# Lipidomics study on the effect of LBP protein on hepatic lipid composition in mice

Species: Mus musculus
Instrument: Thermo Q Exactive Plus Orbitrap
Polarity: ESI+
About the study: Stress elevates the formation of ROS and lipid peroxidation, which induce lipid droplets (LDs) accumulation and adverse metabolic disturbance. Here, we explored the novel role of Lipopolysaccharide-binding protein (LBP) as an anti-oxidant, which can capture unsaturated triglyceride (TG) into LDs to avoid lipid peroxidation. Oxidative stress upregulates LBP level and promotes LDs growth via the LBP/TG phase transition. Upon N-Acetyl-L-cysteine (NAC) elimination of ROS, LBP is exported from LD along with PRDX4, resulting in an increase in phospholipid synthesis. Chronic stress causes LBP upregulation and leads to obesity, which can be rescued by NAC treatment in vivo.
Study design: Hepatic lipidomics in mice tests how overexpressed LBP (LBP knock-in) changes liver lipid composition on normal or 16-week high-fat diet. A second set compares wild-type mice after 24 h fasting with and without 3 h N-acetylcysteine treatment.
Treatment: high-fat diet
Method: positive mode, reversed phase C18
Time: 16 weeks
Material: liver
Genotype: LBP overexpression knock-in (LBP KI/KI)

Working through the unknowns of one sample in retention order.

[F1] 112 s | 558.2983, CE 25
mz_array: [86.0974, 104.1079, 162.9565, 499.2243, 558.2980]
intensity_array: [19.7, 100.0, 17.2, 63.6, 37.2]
ann: ["C5H12N+", "C5H14NO+", "C2H5KO4P+", "C23H41KO7P+ (C3H9N lost)", "C26H50KNO7P+ precursor"]
What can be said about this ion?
Likely the lipid LPC 18:2 (C26H50NO7P, [M+K]+). (p = 0.80)

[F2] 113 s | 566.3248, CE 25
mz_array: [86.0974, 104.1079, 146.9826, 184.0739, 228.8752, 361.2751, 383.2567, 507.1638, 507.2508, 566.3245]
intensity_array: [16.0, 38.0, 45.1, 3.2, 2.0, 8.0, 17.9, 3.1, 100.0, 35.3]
ann: ["C5H12N+", "C5H14NO+", "C2H5NaO4P+", null, null, "C21H38NaO3+", null, null, "C25H41NaO7P+ (C3H9N lost)", "C28H50NNaO7P+ precursor"]
What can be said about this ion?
Likely the lipid LPC 20:4 (C28H50NO7P, [M+Na]+). (p = 0.87)

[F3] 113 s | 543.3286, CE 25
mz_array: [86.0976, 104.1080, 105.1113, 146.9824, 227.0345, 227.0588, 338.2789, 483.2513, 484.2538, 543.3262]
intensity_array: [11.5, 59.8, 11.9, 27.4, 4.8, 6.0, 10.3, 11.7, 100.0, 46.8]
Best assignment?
Composition C26H50NNaO7P+; not identified further. The selected precursor is its M+1 isotope peak.

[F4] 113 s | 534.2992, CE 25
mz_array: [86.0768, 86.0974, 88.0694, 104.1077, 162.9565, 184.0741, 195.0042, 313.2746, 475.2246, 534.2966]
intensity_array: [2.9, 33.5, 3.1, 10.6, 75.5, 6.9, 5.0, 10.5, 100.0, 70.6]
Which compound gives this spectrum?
Low-mass fragments fit 104.1077 C5H14NO+, 86.0974 C5H12N+.

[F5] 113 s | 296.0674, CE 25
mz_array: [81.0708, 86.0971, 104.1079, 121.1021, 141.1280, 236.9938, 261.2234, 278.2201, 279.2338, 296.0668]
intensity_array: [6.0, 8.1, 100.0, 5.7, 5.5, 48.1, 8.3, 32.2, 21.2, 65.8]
ann: ["C6H9+", "C5H12N+", "C5H14NO+ choline", null, null, "C5H11KO6P+ (piece *CCOP(=O)([O-])OCC(O)CO)", null, null, null, "C8H20KNO6P+ precursor"]
Best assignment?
Likely Glycero-3-phosphocholine, C[N+](C)(C)CCOP(=O)([O-])OCC(O)CO (C8H20NO6P, [M+K]+). Class: Glycerophospholipids. (p = 0.87).
Chance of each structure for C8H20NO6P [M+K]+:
- Glycero-3-phosphocholine, C[N+](C)(C)CCOP(=O)([O-])OCC(O)CO: 0.87
- other: 0.13

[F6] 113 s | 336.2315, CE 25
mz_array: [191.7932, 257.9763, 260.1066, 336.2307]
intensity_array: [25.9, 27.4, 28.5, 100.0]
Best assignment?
Composition C18H35KNO2+; not identified further. This ion alone may not settle the call.

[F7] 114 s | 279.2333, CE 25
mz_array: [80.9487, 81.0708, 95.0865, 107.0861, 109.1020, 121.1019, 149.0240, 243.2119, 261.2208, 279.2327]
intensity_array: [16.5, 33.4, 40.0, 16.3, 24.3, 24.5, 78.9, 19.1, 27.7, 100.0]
ann: [null, "C6H9+ (C12H22O2 lost)", "C7H11+ (C11H20O2 lost)", "C8H11+ (C10H20O2 lost)", "C8H13+ (C10H18O2 lost)", "C9H13+ (C9H18O2 lost)", null, "C18H27+ (2 H2O lost)", null, "C18H31O2+ precursor"]
What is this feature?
Composition C18H31O2+; not identified further. Class: Fatty Acyls. Possibly formed in the source. (p = 1.00)

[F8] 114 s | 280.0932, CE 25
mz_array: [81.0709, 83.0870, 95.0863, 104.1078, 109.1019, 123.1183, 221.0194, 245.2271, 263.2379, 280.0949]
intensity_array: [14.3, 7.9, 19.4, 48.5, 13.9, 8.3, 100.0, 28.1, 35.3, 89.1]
ann: ["C6H9+ (C2H11NNaO6P lost)", "C6H11+ (C2H9NNaO6P lost)", "C7H11+ (CH9NNaO6P lost)", "C5H14NO+ (C3H6NaO5P lost)", "C8H13+ (H7NNaO6P lost)", null, "C5H11NaO6P+ (C3H9N lost)", null, null, "C8H20NNaO6P+ precursor"]
What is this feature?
Tentatively Glycero-3-phosphocholine, C[N+](C)(C)CCOP(=O)([O-])OCC(O)CO (C8H20NO6P, [M+Na]+). (p = 0.51) The spectrum may be mixed.
Chance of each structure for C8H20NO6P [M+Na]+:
- Glycero-3-phosphocholine, C[N+](C)(C)CCOP(=O)([O-])OCC(O)CO: 0.51
- beta-glycerylphosphocholine, C[N+](C)(C)CCOP(=O)([O-])OC(CO)CO: 0.07
- other: 0.42

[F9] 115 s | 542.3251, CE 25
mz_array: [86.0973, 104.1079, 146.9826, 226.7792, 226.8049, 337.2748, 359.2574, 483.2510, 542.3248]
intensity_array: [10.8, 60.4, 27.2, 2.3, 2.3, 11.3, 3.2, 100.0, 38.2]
ann: ["C5H12N+", "C5H14NO+", "C2H5NaO4P+", null, null, "C19H38NaO3+", null, "C23H41NaO7P+ (C3H9N lost)", "C26H50NNaO7P+ precursor"]
What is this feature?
Ion C26H50NNaO7P+, likely [M+Na]+ of C26H50NO7P; structure open. (p = 0.97)

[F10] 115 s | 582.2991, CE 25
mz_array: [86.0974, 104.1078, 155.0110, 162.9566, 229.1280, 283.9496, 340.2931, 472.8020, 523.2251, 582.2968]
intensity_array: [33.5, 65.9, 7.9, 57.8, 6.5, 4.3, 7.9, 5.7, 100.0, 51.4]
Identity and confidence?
Low-mass fragments fit 104.1078 C5H14NO+, 86.0974 C5H12N+. Often a marker: 104.1078 (choline), 86.0974 (leucine or isoleucine immonium); isomers are possible.

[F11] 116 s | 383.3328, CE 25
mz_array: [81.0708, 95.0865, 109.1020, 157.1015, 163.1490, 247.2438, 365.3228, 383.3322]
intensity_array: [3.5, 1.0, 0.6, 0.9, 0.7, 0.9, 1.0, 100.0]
ann: ["C6H9+", "C7H11+", "C8H13+", "C12H13+", "C12H19+", "C18H31+ (C9H12O lost)", "C27H41+ (H2O lost)", "C27H43O+ precursor"]
Identity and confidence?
Tentatively 3,5-cholestadien-7-one, CC(C)CCCC(C)C1CCC2C3C(=O)C=C4C=CCCC4(C)C3CCC12C (C27H42O, [M+H]+). (p = 0.51).
Chance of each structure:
- 3,5-cholestadien-7-one, CC(C)CCCC(C)C1CCC2C3C(=O)C=C4C=CCCC4(C)C3CCC12C as [M+H]+: 0.51
- CC(C)CCCC(C)C1CCC2C3=CC=C4CC(=O)CCC4(C)C3CCC21C as [M+H]+: 0.13
- 7-Oxocholesterol, CC(C)CCCC(C)C1CCC2C3C(=O)C=C4CC(O)CCC4(C)C3CCC12C as [M+H-H2O]+: 0.04
- CC(C)CCCC(C)C1CCC2C3C(C=O)=C4C=CCCC4(C)C3CCC12C as [M+H]+: 0.04
- other: 0.28

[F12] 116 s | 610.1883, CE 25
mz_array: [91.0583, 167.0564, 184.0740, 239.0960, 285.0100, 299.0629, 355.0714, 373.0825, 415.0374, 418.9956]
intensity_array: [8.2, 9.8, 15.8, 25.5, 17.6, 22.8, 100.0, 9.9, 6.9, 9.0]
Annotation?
Likely siloxane background ion. (p = 0.95)

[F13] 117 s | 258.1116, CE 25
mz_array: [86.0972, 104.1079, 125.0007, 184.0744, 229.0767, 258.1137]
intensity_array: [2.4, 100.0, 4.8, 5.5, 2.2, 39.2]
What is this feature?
Low-mass fragments fit 104.1079 C5H14NO+. Often a marker: 104.1079 (choline); isomers are possible. Tentative formulas, best first: C8H21NO6P+ 0.46. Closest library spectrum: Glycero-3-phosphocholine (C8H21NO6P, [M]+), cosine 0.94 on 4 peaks; too weak to name it.

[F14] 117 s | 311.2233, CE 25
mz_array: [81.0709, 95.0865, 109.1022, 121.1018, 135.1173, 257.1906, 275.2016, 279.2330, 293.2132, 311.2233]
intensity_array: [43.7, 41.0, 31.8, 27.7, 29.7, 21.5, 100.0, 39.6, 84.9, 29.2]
ann: ["C6H9+", "C7H11+", "C8H13+", "C9H13+ (C9H18O4 lost)", "C10H15+ (C8H16O4 lost)", null, null, null, "C18H29O3+ (H2O lost)", "C18H31O4+ precursor"]
Annotation?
Composition C18H31O4+; not identified further. (p = 1.00)

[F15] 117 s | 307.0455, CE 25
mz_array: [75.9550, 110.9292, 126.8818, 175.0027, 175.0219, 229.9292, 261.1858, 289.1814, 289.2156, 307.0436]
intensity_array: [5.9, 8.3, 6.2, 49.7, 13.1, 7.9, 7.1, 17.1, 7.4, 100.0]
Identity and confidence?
Losses from the precursor: C5H8O4 to 175.0027.

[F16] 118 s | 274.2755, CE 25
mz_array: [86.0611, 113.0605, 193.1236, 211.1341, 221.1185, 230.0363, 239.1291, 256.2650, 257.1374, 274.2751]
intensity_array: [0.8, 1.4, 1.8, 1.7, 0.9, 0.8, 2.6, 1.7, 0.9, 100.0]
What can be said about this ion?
Tentative composition C16H36NO2+.

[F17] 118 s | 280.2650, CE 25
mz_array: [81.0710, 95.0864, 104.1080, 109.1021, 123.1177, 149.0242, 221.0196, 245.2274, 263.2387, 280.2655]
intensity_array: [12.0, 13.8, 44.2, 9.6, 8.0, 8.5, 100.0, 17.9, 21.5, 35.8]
ann: ["C6H9+ (C12H25NO lost)", "C7H11+ (C11H23NO lost)", "C5H14NO+ (C13H20 lost)", "C8H13+ (C10H21NO lost)", "C9H15+ (C9H19NO lost)", null, null, "C18H29+ (H2O + NH3 lost)", "C18H31O+ (NH3 lost)", "C18H34NO+ precursor"]
Annotation?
Tentative composition C18H34NO+. (p = 0.87) The spectrum may be mixed.

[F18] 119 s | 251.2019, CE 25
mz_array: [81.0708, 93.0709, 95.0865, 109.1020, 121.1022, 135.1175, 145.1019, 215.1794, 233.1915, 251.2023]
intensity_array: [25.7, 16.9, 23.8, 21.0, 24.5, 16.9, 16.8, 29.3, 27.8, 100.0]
ann: ["C6H9+ (C10H18O2 lost)", "C7H9+ (C9H18O2 lost)", "C7H11+ (C9H16O2 lost)", "C8H13+ (C8H14O2 lost)", "C9H13+ (C7H14O2 lost)", "C10H15+ (C6H12O2 lost)", null, null, "C16H25O+ (H2O lost)", "C16H27O2+ precursor"]
What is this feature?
Composition C16H27O2+; not identified further. (p = 1.00)

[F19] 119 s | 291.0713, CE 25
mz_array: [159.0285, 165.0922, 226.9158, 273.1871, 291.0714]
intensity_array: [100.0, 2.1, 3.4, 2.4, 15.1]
ann: ["C5H4N4NaO+ (C5H8O4 lost)", null, null, null, "C10H12N4NaO5+ precursor"]
Annotation?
Likely Inosine, O=c1nc[nH]c2c1ncn2C1OC(CO)C(O)C1O (C10H12N4O5, [M+Na]+). (p = 0.90).
Chance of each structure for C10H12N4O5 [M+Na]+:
- Inosine, O=c1nc[nH]c2c1ncn2C1OC(CO)C(O)C1O: 0.90
- other: 0.10

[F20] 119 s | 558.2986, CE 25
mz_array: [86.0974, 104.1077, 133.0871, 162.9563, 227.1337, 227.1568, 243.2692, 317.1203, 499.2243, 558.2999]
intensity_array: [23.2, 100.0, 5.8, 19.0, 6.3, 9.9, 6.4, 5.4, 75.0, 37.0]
ann: ["C5H12N+", "C5H14NO+", null, "C2H5KO4P+", null, null, "C16H35O+", null, "C23H41KO7P+ (C3H9N lost)", "C26H50KNO7P+ precursor"]
What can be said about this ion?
Likely the lipid LPC 18:2 (C26H50NO7P, [M+K]+). (p = 0.79)

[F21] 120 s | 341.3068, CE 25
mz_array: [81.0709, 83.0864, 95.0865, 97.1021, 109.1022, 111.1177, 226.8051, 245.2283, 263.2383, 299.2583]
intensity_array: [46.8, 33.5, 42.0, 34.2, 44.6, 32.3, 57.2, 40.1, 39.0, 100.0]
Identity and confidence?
Low-mass fragments fit 111.1177 C8H15+, 109.1022 C8H13+, 97.1021 C7H13+, 95.0865 C7H11+, 83.0864 C6H11+, 81.0709 C6H9+.

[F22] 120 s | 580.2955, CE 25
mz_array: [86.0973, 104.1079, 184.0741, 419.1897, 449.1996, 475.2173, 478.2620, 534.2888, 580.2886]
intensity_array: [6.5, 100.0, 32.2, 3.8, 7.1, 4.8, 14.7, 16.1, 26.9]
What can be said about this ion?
Low-mass fragments fit 104.1079 C5H14NO+, 86.0973 C5H12N+. Often a marker: 104.1079 (choline); isomers are possible. Tentative formulas, best first: C28H47NNaO8S+ 0.17.

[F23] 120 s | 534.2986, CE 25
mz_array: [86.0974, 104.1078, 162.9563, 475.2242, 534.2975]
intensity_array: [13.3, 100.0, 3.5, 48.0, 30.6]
ann: ["C5H12N+", "C5H14NO+", null, "C21H41KO7P+ (C3H9N lost)", "C24H50KNO7P+ precursor"]
Annotation?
Likely the lipid LPC 16:0 (C24H50NO7P, [M+K]+). (p = 0.82)

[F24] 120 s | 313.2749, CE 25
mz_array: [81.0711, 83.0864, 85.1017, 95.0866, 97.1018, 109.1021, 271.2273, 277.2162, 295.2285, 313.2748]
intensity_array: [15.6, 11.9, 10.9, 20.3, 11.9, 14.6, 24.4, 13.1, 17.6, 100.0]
ann: ["C6H9+", "C6H11+", "C6H13+", "C7H11+", "C7H13+", "C8H13+", null, null, null, "C19H37O3+ precursor"]
What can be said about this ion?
Composition C19H37O3+; not identified further. (p = 0.99)

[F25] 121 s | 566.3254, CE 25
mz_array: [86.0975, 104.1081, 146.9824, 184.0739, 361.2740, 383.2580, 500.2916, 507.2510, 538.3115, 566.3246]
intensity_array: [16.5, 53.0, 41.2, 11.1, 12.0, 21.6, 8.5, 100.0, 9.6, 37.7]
ann: ["C5H12N+", "C5H14NO+", "C2H5NaO4P+", null, "C21H38NaO3+", null, null, "C25H41NaO7P+ (C3H9N lost)", null, "C28H50NNaO7P+ precursor"]
Which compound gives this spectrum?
Likely the lipid LPC 20:4 (C28H50NO7P, [M+Na]+). (p = 0.86)

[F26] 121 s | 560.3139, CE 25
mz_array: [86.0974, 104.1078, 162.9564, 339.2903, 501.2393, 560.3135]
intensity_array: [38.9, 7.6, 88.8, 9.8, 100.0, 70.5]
ann: ["C5H12N+", "C5H14NO+", "C2H5KO4P+", null, null, "C26H52KNO7P+ precursor"]
Which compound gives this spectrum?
Composition C26H52KNO7P+; not identified further. This ion alone may not settle the call. (p = 0.98)

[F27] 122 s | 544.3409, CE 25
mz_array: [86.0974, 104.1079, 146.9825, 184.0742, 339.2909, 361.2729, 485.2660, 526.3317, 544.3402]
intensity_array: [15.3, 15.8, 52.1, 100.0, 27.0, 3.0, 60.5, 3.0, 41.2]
ann: ["C5H12N+", "C5H14NO+", "C2H5NaO4P+", null, null, null, "C23H43NaO7P+ (C3H9N lost)", null, "C26H52NNaO7P+ precursor"]
Which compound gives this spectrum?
Tentative composition C26H52NNaO7P+. (p = 0.81)

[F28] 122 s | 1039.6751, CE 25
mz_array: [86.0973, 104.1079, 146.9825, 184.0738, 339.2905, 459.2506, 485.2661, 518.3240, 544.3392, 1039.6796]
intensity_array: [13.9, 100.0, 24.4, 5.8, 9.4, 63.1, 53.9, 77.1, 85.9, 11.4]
ann: ["C5H12N+", "C5H14NO+", null, "C5H15NO4P+", null, "C18H40N2O9P+", null, null, null, "C52H101N2O14P2+ precursor"]
Identity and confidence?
Likely the lipid LPC 18:2 (C26H50NO7P, [2M+H]+). This ion alone may not settle the call. (p = 0.85)

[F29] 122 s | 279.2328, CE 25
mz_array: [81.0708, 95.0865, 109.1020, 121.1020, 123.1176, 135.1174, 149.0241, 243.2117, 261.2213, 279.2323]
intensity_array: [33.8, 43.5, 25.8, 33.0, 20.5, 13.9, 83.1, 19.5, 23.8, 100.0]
ann: ["C6H9+ (C12H22O2 lost)", "C7H11+ (C11H20O2 lost)", "C8H13+ (C10H18O2 lost)", "C9H13+ (C9H18O2 lost)", "C9H15+ (C9H16O2 lost)", "C10H15+ (C8H16O2 lost)", null, "C18H27+ (2 H2O lost)", null, "C18H31O2+ precursor"]
What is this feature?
Composition C18H31O2+; not identified further. (p = 1.00)

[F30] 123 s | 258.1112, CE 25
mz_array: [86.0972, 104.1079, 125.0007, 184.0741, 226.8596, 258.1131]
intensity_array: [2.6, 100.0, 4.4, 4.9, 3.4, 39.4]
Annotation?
Tentative formulas, best first: C8H21NO6P+ 0.72; C10H21KNO4+ 0.13. If C8H21NO6P+: fragment formulas: 184.0741 C5H15NO4P+, 125.0007 C2H6O4P+, 104.1079 C5H14NO+. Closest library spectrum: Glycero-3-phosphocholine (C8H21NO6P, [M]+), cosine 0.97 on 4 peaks; too weak to name it.

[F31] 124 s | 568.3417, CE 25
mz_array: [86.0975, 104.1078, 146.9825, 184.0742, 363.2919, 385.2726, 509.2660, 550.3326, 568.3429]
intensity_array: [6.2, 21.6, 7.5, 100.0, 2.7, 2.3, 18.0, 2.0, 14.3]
ann: ["C5H12N+", "C5H14NO+", null, "C5H15NO4P+", null, null, null, null, "C30H51NO7P+ precursor"]
Identity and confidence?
Likely the lipid LPC 22:6 (C30H50NO7P, [M+H]+). (p = 0.82)

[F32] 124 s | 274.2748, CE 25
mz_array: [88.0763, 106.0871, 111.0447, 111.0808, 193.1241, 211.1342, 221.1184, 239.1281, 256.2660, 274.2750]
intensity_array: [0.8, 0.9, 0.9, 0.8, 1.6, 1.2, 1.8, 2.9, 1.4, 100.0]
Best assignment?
Tentative composition C16H36NO2+.

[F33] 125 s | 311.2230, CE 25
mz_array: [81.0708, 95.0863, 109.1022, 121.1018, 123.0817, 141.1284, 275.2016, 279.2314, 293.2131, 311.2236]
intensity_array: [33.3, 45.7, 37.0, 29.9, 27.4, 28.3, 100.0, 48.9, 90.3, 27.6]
ann: ["C6H9+", "C7H11+", "C8H13+", "C9H13+ (C9H18O4 lost)", "C8H11O+ (C10H20O3 lost)", "C9H17O+ (C9H14O3 lost)", null, null, "C18H29O3+ (H2O lost)", "C18H31O4+ precursor"]
What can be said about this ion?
Composition C18H31O4+; not identified further. (p = 1.00)

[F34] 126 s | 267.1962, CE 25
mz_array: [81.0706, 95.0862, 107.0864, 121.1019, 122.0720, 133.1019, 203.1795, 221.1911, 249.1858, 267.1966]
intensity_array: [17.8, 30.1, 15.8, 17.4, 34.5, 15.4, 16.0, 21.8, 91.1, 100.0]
ann: ["C6H9+ (C10H18O3 lost)", "C7H11+ (C9H16O3 lost)", "C8H11+ (C8H16O3 lost)", "C9H13+ (C7H14O3 lost)", null, "C10H13+ (C6H14O3 lost)", null, "C15H25O+ (CH2O2 lost)", null, "C16H27O3+ precursor"]
What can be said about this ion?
Composition C16H27O3+; not identified further. (p = 1.00)
